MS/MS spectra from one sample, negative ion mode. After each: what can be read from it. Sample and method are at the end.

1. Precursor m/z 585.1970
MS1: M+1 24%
strong (>30%): 201.016 [C9H6NaO4-]
medium (5-30%): 157.027 [C8H6NaO2-] 161.024 [C9H5O3-] 499.200
-> Best ion formula, uncertain: C28H34NaO12-. This ion alone may not settle the call. (p = 0.71). Retention time: 289 s. CE 30.

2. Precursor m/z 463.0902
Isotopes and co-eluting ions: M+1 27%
strong (>30%): 300.028 [C15H8O7-•]
medium (5-30%): 301.033
-> [M-H]- of C21H20O12; probably Hyperoside, O=c1c(OC2OC(CO)C(O)C(O)C2O)c(-c2ccc(O)c(O)c2)oc2cc(O)cc(O)c12 or a near isomer. Likely class: Flavonoids. This scan alone may not settle the call. (p = 0.75). Retention time: 290 s. CE 30.
Possible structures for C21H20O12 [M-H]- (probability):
Hyperoside, O=c1c(OC2OC(CO)C(O)C(O)C2O)c(-c2ccc(O)c(O)c2)oc2cc(O)cc(O)c12: 0.29
Isoquercitroside, O=c1c(OC2OC(C(O)CO)C(O)C2O)c(-c2ccc(O)c(O)c2)oc2cc(O)cc(O)c12: 0.08
something else: 0.63

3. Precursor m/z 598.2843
strong (>30%): 143.047 [C5H7N2O3-] 272.089 [C10H14N3O6-] 385.342
-> Best ion formula, uncertain: C28H44N3O9S-. This scan alone may not settle the call. (p = 0.72). Retention time: 291 s. CE 30.

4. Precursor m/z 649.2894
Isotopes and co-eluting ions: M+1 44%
strong (>30%): 605.298 [C32H45O11- (CO2 lost)]
medium (5-30%): 161.024 [C9H5O3-]
-> Ion C33H45O13-, likely [M-H]- of C33H46O13; structure open. (p = 0.99). Retention time: 292 s. CE 30.

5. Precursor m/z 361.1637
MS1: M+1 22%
strong (>30%): 220.146 [C14H20O2-•] 221.154 [C14H21O2- (C4H5NaO4 lost)] 236.105 [C13H16O4-•]
medium (5-30%): 109.854
-> [M-H+HCOONa]- of C17H26O4; best candidate, uncertain: CC(C)(C)C1=CC(O)(CCC(=O)O)C=C(C(C)(C)C)C1=O. This ion alone may not settle the call. (p = 0.60). Retention time: 292 s. CE 30.

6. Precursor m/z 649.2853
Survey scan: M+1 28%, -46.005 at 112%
strong (>30%): 161.024 [C9H5O3-] 605.297 [C32H45O11- (CO2 lost)]
-> Composition C33H45O13-; not identified further. (p = 0.99). Retention time: 293 s. CE 30.

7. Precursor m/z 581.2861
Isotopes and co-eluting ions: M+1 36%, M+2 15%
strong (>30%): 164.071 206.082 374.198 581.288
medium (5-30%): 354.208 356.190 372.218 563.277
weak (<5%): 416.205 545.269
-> Candidate ion formulas, none certain: C32H41N2O8-, score 0.19. Retention time: 293 s. CE 30.

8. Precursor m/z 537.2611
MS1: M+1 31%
strong (>30%): 164.072 [C9H10NO2-] 206.082 [C11H12NO3-] 328.192 [C20H26NO3-] 330.171 [C19H24NO4-] 375.071 519.252 537.261 [C30H37N2O7- (precursor)]
medium (5-30%): 173.046 [C7H9O5-] 179.033 201.016 310.186 [C13H28NO7-] 354.173 457.250 [C29H33N2O3- (CH4O4 lost)] 475.260 [C29H35N2O4- (CH2O3 lost)]
-> Ion C30H37N2O7-, likely [M-H]- of C30H38N2O7; structure open. (p = 0.78). Retention time: 293 s. CE 30.

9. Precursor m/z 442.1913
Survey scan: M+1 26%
strong (>30%): 164.071 [C9H10NO2-] 362.235 [C21H32NO4- (SO3 lost)]
medium (5-30%): 196.171 [C12H22NO-] 214.181 [C12H24NO2-] 429.006
-> Ion C21H32NO7S-, likely [M-H]- of C21H33NO7S; structure open. (p = 0.84). Retention time: 294 s. CE 30.
Possible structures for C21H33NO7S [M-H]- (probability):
O=C(CCCCCCCCCCCOS(=O)(=O)O)NC(Cc1ccccc1)C(=O)O (in silico): 0.21
something else: 0.79

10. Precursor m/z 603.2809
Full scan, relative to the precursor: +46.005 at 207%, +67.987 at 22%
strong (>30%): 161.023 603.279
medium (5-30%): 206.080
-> Best ion formula, uncertain: C32H43O11-. This ion alone may not settle the call. Retention time: 295 s. CE 30.

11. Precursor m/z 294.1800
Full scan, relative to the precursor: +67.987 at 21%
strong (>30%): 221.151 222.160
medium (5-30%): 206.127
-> Best ion formula, uncertain: C17H25O4-. The selected precursor is its M+1 isotope peak. Retention time: 295 s. CE 30.

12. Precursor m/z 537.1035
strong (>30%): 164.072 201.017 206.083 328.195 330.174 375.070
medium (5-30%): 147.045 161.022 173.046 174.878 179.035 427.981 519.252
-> Composition C25H22NaO12-; not identified further. This ion alone may not settle the call. The spectrum may be mixed. Retention time: 295 s. CE 30.

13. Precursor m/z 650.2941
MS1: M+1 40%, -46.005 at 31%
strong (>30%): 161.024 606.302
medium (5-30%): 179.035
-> Best ion formula, uncertain: C33H45O13-. The selected precursor is its M+1 isotope peak. Retention time: 296 s. CE 30.

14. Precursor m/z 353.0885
strong (>30%): 191.056 [C7H11O6- (C9H6O3 lost)]
medium (5-30%): 135.046 [C8H7O2-] 314.325
-> [M-H]- of C16H18O9; probably Chlorogenic Acid, O=C(C=Cc1ccc(O)c(O)c1)OC1CC(O)(C(=O)O)CC(O)C1O or a near isomer. Likely class: Cinnamic acids and derivatives. (p = 0.84). Retention time: 296 s. CE 30.
Possible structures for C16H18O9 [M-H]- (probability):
Chlorogenic Acid, O=C(C=Cc1ccc(O)c(O)c1)OC1CC(O)(C(=O)O)CC(O)C1O: 0.48
1-Caffeoylquinic acid, O=C(C=Cc1ccc(O)c(O)c1)OC1(C(=O)O)CC(O)C(O)C(O)C1: 0.08
O=C(C=Cc1ccc(O)c(O)c1)OC1CC(O)CC(O)(C(=O)O)C1O: 0.05
something else: 0.39

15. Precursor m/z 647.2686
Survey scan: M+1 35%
strong (>30%): 161.024 [C9H5O3-] 603.281 [C32H43O11- (CO2 lost)]
-> Ion C33H43O13-, likely [M-H]- of C33H44O13; structure open. (p = 0.97). Retention time: 297 s. CE 30.

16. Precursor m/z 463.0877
strong (>30%): 300.029 [C15H8O7-•] 301.034
-> [M-H]- of C21H20O12; probably Hyperoside, O=c1c(OC2OC(CO)C(O)C(O)C2O)c(-c2ccc(O)c(O)c2)oc2cc(O)cc(O)c12 or a near isomer. Likely class: Flavonoids. (p = 0.81). Retention time: 297 s. CE 30.
Possible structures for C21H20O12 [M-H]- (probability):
Hyperoside, O=c1c(OC2OC(CO)C(O)C(O)C2O)c(-c2ccc(O)c(O)c2)oc2cc(O)cc(O)c12: 0.28
Isoquercitroside, O=c1c(OC2OC(C(O)CO)C(O)C2O)c(-c2ccc(O)c(O)c2)oc2cc(O)cc(O)c12: 0.09
something else: 0.63

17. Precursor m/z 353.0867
strong (>30%): 191.056 [C7H11O6- quinate]
medium (5-30%): 135.044 [C8H7O2- from *C=Cc1ccc(O)c(O)c1]
-> Likely Chlorogenic Acid, O=C(C=Cc1ccc(O)c(O)c1)OC1CC(O)(C(=O)O)CC(O)C1O (C16H18O9, [M-H]-). (p = 0.78). Retention time: 298 s. CE 30.
Possible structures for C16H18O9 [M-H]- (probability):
Chlorogenic Acid, O=C(C=Cc1ccc(O)c(O)c1)OC1CC(O)(C(=O)O)CC(O)C1O: 0.78
Cryptochlorogenic acid, O=C(C=Cc1ccc(O)c(O)c1)OC1C(O)CC(O)(C(=O)O)CC1O: 0.07
1-Caffeoylquinic acid, O=C(C=Cc1ccc(O)c(O)c1)OC1(C(=O)O)CC(O)C(O)C(O)C1: 0.04
something else: 0.11

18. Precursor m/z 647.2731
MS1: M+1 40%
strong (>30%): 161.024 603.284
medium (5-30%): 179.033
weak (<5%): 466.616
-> Best ion formula, uncertain: C33H43O13-. This scan alone may not settle the call. Retention time: 300 s. CE 30.

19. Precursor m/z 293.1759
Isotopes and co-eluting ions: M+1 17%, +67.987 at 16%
strong (>30%): 136.089 [C9H12O-•] 192.117 193.160 [C13H21O- (C4H4O3 lost)] 220.148 221.155 [C14H21O2- (C3H4O2 lost)]
medium (5-30%): 177.091 [C11H13O2- (C6H12O2 lost)]
-> [M-H]- of C17H26O4; best candidate, uncertain: CC(C)(C)C1=CC(O)(CCC(=O)O)C=C(C(C)(C)C)C1=O. (p = 0.62). Retention time: 301 s. CE 30.
Possible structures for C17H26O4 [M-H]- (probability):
CC(C)(C)C1=CC(O)(CCC(=O)O)C=C(C(C)(C)C)C1=O: 0.62
2-(3,5-ditert-butyl-4-hydroxyphenoxy)propanoic acid, CC(Oc1cc(C(C)(C)C)c(O)c(C(C)(C)C)c1)C(=O)O: 0.07
something else: 0.31

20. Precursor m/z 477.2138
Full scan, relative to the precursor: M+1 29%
strong (>30%): 161.024 [C9H5O3-]
medium (5-30%): 133.029 [C8H5O2-] 321.612
-> Ion C25H33O9-, likely [M-H]- of C25H34O9; structure open. (p = 0.99). Retention time: 301 s. CE 30.

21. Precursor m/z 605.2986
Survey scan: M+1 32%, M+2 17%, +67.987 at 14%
strong (>30%): 161.024 [C9H5O3-] 605.298 [C32H45O11- (precursor)]
medium (5-30%): 135.046
-> Best ion formula, uncertain: C32H45O11-. (p = 0.76). Retention time: 305 s. CE 30.

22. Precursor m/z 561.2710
strong (>30%): 161.024 [C9H5O3-] 164.070 561.267 [C30H41O10- (precursor)]
-> Ion C30H41O10-, likely [M-H]- of C30H42O10; structure open. This scan alone may not settle the call. (p = 0.86). Retention time: 305 s. CE 30.

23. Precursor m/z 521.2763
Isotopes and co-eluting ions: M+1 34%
strong (>30%): 161.024 [C9H5O3-] 429.228 [C25H33O6- (C3H8O3 lost)] 521.276 [C28H41O9- (precursor)]
-> Ion C28H41O9-, likely [M-H]- of C28H42O9; structure open. This scan alone may not settle the call. (p = 0.93). Retention time: 306 s. CE 30.

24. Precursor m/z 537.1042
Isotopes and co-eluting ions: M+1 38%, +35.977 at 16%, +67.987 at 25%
strong (>30%): 375.069 [C16H16NaO9- (C9H6O3 lost)]
medium (5-30%): 201.018 [C9H6NaO4-]
-> Likely 3,4-di-O-caffeoylquinic acid, O=C(C=Cc1ccc(O)c(O)c1)OC1CC(O)(C(=O)O)CC(O)C1OC(=O)C=Cc1ccc(O)c(O)c1 (C25H24O12, [M+Na-2H]-). Likely class: Organooxygen compounds. This ion alone may not settle the call. (p = 0.71). Retention time: 307 s. CE 30.

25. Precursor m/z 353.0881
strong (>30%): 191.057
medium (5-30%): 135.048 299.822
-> Composition C16H17O9-; not identified further. This scan alone may not settle the call. Retention time: 308 s. CE 30.

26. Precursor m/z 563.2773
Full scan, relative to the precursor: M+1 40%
strong (>30%): 164.071 [C9H10NO2-] 563.278 [C32H39N2O7- (precursor)]
medium (5-30%): 161.024 [C9H5O3-] 206.082 [C11H12NO3-] 336.199 354.207 [C22H28NO3-] 356.189 [C24H24N2O-•] 545.268
weak (<5%): 135.046 [C8H7O2-]
-> Best ion formula, uncertain: C32H39N2O7-. (p = 0.73). Retention time: 309 s. CE 30.

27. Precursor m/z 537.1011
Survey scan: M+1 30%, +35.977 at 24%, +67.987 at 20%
strong (>30%): 375.071
medium (5-30%): 173.047 201.017 [C9H6NaO4-]
weak (<5%): 399.564
-> [M+Na-2H]- of C25H24O12; best candidate, uncertain: 3,4-di-O-caffeoylquinic acid, O=C(C=Cc1ccc(O)c(O)c1)OC1CC(O)(C(=O)O)CC(O)C1OC(=O)C=Cc1ccc(O)c(O)c1. This ion alone may not settle the call. (p = 0.62). Retention time: 310 s. CE 30.

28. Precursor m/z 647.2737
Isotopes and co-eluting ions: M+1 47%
strong (>30%): 161.024 [C9H5O3-] 603.280 [C32H43O11- (CO2 lost)]
medium (5-30%): 161.384 179.036
-> Ion C33H43O13-, likely [M-H]- of C33H44O13; structure open. (p = 0.97). Retention time: 310 s. CE 30.

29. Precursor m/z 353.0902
strong (>30%): 135.044 191.056 [C7H11O6- quinate]
medium (5-30%): 179.036
-> Likely Chlorogenic Acid, O=C(C=Cc1ccc(O)c(O)c1)OC1CC(O)(C(=O)O)CC(O)C1O (C16H18O9, [M-H]-). Likely class: Cinnamic acids and derivatives. (p = 0.86). Retention time: 311 s. CE 30.
Possible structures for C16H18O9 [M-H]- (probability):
Chlorogenic Acid, O=C(C=Cc1ccc(O)c(O)c1)OC1CC(O)(C(=O)O)CC(O)C1O: 0.86
Cryptochlorogenic acid, O=C(C=Cc1ccc(O)c(O)c1)OC1C(O)CC(O)(C(=O)O)CC1O: 0.04
something else: 0.10

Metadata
Species: Ipomoea batatas
Mass spectrometer: Shimadzu LCMS-9030
Preparation in this study: Leaves ground in liquid nitrogen, extracted with 80% ice-cold methanol, sonicated, centrifuged, filtered (0.22 µm). Reversed-phase C18 UHPLC, Shimadzu LCMS-9030 qTOF, negative mode.
Extract: 80% methanol
Method: reversed-phase C18, negative mode, Shimadzu LCMS-9030 qTOF
Material: leaves
Strain: Blesbok
This injection: number: 2
Title: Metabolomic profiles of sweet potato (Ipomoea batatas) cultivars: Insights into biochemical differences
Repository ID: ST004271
